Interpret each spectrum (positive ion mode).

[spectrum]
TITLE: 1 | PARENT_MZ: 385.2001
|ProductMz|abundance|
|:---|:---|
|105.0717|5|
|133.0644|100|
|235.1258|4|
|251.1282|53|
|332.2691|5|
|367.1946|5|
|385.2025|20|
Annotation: Likely formula C23H28O5 ([M+H]+, ion C23H29O5+). Retention time: 59 s.
Peak assignments: 385.2025 C23H29O5+ precursor; 251.1282 C14H19O4+ (loss of C9H10O); 133.0644 C9H9O+

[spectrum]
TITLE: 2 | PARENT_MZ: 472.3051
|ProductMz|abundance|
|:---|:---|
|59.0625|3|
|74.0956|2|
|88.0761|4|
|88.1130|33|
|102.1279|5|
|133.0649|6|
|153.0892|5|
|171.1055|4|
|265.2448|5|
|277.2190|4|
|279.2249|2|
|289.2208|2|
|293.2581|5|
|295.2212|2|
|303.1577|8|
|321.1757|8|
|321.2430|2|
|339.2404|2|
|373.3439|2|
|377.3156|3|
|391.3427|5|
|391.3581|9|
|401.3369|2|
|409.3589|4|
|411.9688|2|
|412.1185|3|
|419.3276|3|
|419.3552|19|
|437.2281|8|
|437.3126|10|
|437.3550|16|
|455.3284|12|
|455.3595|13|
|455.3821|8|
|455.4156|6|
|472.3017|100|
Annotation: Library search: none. No confident formula. By mass alone: 102.1279 C6H16N+, 88.1130 C5H14N+, 88.0761 C4H10NO+, 74.0956 C4H12N+. Retention time: 60 s.

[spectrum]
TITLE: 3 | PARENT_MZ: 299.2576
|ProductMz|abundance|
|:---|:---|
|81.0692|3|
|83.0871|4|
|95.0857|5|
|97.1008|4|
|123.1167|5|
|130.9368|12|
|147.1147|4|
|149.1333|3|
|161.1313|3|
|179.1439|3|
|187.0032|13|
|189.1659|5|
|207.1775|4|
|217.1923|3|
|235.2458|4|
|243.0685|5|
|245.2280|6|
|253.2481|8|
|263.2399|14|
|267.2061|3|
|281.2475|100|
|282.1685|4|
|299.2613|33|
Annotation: Tentative composition C18H35O3+. A better scan would help confirm this. Retention time: 62 s.
Peak assignments: 281.2475 C18H33O2+ (loss of H2O); 123.1167 C9H15+ (loss of C9H20O3); 95.0857 C7H11+
Candidates for C18H34O3 [M+H]+, with the chance of each: 10-Oxooctadecanoic acid, CCCCCCCCC(=O)CCCCCCCCC(=O)O 10%; 12-Oxooctadecanoic acid, CCCCCCC(=O)CCCCCCCCCCC(=O)O 6%; 4-Oxooctadecanoic acid, CCCCCCCCCCCCCCC(=O)CCC(=O)O 3%; none of these 81%

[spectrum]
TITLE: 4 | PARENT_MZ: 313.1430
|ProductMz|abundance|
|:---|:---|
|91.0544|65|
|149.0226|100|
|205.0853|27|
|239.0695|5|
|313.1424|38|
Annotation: [M+H]+ of C19H20O4; probably Benzyl butyl phthalate, CCCCOC(=O)c1ccccc1C(=O)OCc1ccccc1 or a near isomer. Retention time: 62 s.
Peak assignments: 313.1424 C19H21O4+ precursor; 239.0695 C15H11O3+ (loss of C4H10O); 205.0853 C12H13O3+ (loss of C7H8O); 149.0226 C8H5O3+ (loss of C11H16O); 91.0544 C7H7+
Candidates for C19H20O4 [M+H]+, with the chance of each: Benzyl butyl phthalate, CCCCOC(=O)c1ccccc1C(=O)OCc1ccccc1 45%; none of these 55%

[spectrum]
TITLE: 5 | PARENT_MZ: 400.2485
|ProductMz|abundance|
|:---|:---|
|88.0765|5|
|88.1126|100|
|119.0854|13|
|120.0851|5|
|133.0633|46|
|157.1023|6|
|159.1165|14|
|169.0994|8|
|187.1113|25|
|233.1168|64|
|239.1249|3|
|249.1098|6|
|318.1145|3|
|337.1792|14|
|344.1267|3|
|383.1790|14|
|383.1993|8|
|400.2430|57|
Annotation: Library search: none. No confident formula. By mass alone: 159.1165 C12H15+, 119.0854 C9H11+, 88.1126 C5H14N+. Retention time: 62 s.

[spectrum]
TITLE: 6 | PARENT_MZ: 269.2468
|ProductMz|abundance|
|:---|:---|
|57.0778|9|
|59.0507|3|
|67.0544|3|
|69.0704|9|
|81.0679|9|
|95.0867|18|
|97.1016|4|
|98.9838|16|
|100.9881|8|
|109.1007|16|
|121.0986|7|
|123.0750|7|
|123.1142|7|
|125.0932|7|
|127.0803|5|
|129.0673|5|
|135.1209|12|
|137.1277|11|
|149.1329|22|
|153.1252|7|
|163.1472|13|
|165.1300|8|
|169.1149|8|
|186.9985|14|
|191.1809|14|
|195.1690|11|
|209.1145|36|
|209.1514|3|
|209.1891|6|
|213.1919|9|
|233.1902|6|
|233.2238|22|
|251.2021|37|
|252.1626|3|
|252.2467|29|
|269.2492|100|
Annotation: Tentative composition C17H33O2+. Retention time: 64 s.

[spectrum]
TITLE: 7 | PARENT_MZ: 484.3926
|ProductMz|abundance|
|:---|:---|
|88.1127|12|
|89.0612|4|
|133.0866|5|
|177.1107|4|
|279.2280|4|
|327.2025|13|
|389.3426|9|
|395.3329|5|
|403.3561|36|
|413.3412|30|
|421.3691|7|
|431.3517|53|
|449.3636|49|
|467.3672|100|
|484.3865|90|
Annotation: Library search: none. No confident formula. Losses from the precursor: NH3 to 467.3672. By mass alone: 88.1127 C5H14N+. Retention time: 65 s.

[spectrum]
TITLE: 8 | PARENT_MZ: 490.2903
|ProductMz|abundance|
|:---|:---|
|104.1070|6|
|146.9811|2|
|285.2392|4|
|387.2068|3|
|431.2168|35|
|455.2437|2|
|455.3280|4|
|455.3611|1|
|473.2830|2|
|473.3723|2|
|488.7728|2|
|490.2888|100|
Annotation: A weak lead: LPC 14:0, C22H46NO7P, [M+Na]+. Retention time: 65 s.
Peak assignments: 490.2888 C22H46NNaO7P+ precursor; 431.2168 C19H37NaO7P+ (loss of C3H9N); 146.9811 C2H5NaO4P+; 104.1070 C5H14NO+

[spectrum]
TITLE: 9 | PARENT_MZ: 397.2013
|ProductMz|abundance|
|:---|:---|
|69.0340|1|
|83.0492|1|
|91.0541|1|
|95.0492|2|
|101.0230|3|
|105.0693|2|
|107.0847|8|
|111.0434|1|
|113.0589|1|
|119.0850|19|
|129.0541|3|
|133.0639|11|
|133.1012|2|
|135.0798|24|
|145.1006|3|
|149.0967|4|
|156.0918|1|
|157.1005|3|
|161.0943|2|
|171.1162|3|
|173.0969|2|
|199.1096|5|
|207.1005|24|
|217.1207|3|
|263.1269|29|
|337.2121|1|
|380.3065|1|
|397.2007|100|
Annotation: Tentative composition C24H29O5+. Retention time: 67 s.
Peak assignments: 397.2007 C24H29O5+ precursor; 263.1269 C15H19O4+ (loss of C9H10O); 217.1207 C14H17O2+ (loss of C10H12O3); 207.1005 C12H15O3+ (loss of C12H14O2); 173.0969 C12H13O+; 171.1162 C13H15+; 157.1005 C12H13+; 149.0967 C10H13O+; 145.1006 C11H13+; 135.0798 C9H11O+; 133.1012 C10H13+; 133.0639 C9H9O+; 129.0541 C6H9O3+; 119.0850 C9H11+; 111.0434 C6H7O2+; 107.0847 C8H11+; 105.0693 C8H9+; 101.0230 C4H5O3+; 95.0492 C6H7O+; 91.0541 C7H7+; 83.0492 C5H7O+
Candidates for C24H30O6 [M+H-H2O]+, with the chance of each: Dimethyldibenzylidene sorbitol, Cc1ccc(C2OC3COC(c4ccc(C)c(C)c4)OC3C(C(O)CO)O2)cc1C 10%; Cc1cc(C)cc(C2OC3COC(c4cc(C)cc(C)c4)OC3C(C(O)CO)O2)c1 3%; none of these 87%

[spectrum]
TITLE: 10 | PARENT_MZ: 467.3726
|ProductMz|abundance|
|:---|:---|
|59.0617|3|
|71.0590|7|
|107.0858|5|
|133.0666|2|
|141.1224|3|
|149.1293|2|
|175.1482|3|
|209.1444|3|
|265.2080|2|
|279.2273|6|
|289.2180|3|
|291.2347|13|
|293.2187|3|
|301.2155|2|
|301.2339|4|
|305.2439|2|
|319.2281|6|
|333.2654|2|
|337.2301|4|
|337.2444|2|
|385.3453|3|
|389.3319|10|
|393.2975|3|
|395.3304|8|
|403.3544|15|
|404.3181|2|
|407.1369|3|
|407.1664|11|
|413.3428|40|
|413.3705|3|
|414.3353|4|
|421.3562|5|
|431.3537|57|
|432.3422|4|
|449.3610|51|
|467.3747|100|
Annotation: Tentative composition C28H51O5+. A better scan would help confirm this. Retention time: 68 s.
Peak assignments: 467.3747 C28H51O5+ precursor; 449.3610 C28H49O4+ (loss of H2O); 431.3537 C28H47O3+ (loss of 2 H2O); 413.3428 C28H45O2+ (loss of 3 H2O); 403.3544 C27H47O2+ (loss of CH2O2 + H2O); 395.3304 C28H43O+ (loss of H8O4); 393.2975 C24H41O4+ (loss of C4H10O); 385.3453 C27H45O+ (loss of CH6O4); 333.2654 C18H37O5+ (loss of C10H14); 175.1482 C13H19+; 107.0858 C8H11+

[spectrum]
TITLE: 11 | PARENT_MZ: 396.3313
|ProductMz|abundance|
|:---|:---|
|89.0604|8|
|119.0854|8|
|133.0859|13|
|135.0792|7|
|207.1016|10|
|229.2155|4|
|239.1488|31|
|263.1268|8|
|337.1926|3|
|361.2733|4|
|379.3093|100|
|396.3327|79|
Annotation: Composition C20H46NO6+; not identified further. A better scan would help confirm this. Retention time: 70 s.

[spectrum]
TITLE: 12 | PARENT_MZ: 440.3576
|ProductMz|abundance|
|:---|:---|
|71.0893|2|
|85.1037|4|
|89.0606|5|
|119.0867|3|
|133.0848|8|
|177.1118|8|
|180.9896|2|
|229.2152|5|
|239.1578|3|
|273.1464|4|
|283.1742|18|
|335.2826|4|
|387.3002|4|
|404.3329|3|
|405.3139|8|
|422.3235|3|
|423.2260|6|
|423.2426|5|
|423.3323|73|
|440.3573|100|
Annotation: Tentatively CCCCCCCCCCOCCOCCOCCOCCOCCOCCO or a related isomer (C22H46O7, [M+NH4]+). Likely class: Organooxygen compounds. Retention time: 70 s.
Peak assignments: 440.3573 C22H50NO7+ precursor; 423.3323 C22H47O7+ (loss of NH3); 283.1742 C12H27O7+ (loss of C10H23N); 229.2152 C14H29O2+; 177.1118 C8H17O4+; 133.0848 C6H13O3+; 89.0606 C4H9O2+
Candidates for C22H46O7 [M+NH4]+, with the chance of each: CCCCCCCCCCOCCOCCOCCOCCOCCOCCO 55%; CC(C)CCCCCCCOCCOCCOCCOCCOCCOCCO 5%; CCCCCC(CCC)COCCOCCOCCOCCOCCOCCO 3%; none of these 37%

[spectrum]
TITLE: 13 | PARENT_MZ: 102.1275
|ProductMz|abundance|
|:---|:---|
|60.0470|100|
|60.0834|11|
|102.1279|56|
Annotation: Tentative composition C6H16N+. Retention time: 72 s.

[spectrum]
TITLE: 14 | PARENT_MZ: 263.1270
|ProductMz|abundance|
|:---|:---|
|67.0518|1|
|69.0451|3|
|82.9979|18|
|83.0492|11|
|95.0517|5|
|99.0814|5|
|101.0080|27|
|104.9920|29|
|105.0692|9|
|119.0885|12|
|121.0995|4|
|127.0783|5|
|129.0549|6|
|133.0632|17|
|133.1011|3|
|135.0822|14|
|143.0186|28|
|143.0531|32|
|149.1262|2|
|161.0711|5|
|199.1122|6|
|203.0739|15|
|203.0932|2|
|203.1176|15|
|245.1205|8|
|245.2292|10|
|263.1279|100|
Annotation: Tentative composition C15H19O4+. The call may need more than this one scan. Retention time: 72 s.

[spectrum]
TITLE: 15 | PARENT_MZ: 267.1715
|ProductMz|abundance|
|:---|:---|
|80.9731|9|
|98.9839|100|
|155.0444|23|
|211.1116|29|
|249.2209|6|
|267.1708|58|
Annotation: Tentative composition C12H28O4P+. A better scan would help confirm this. Retention time: 72 s.
Peak assignments: 267.1708 C12H28O4P+ precursor; 98.9839 H4O4P+ (loss of C12H24); 80.9731 H2O3P+ (loss of C12H26O)
Candidates for C12H27O4P [M+H]+, with the chance of each: Tributyl phosphate, CCCCOP(=O)(OCCCC)OCCCC 42%; Triisobutyl phosphate, CC(C)COP(=O)(OCC(C)C)OCC(C)C 3%; none of these 55%

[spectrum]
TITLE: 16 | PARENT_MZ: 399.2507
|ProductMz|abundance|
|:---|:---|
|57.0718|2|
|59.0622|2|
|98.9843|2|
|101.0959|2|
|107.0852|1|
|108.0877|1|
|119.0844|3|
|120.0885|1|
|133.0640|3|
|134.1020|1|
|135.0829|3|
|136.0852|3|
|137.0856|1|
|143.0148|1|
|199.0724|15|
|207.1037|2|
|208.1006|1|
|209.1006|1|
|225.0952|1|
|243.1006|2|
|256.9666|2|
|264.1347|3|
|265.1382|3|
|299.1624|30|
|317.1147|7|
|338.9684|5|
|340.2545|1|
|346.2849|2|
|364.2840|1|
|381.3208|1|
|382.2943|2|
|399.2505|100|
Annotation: [M+H]+ of C18H39O7P; probably Tri(butoxyethyl)phosphate, CCCCOCCOP(=O)(OCCOCCCC)OCCOCCCC or a near isomer. Likely class: Organic phosphoric acids and derivatives. Retention time: 72 s.
Peak assignments: 399.2505 C18H40O7P+ precursor; 299.1624 C12H28O6P+ (loss of C6H12O); 243.1006 C8H20O6P+ (loss of C10H20O); 199.0724 C6H16O5P+; 133.0640 C9H9O+; 119.0844 C9H11+; 107.0852 C8H11+; 101.0959 C6H13O+; 98.9843 H4O4P+
Candidates for C18H39O7P [M+H]+, with the chance of each: Tri(butoxyethyl)phosphate, CCCCOCCOP(=O)(OCCOCCCC)OCCOCCCC 55%; tris[1-(2-methylpropoxy)ethyl] phosphate, CC(C)COC(C)OP(=O)(OC(C)OCC(C)C)OC(C)OCC(C)C 12%; tris(1-propoxypropyl) phosphate, CCCOC(CC)OP(=O)(OC(CC)OCCC)OC(CC)OCCC 8%; none of these 25%

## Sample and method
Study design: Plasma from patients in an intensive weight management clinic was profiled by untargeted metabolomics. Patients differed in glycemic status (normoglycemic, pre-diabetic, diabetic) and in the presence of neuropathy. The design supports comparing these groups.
Sample metadata: method: reversed-phase LC-MS QTOF positive mode; run type: pooled QC
Title: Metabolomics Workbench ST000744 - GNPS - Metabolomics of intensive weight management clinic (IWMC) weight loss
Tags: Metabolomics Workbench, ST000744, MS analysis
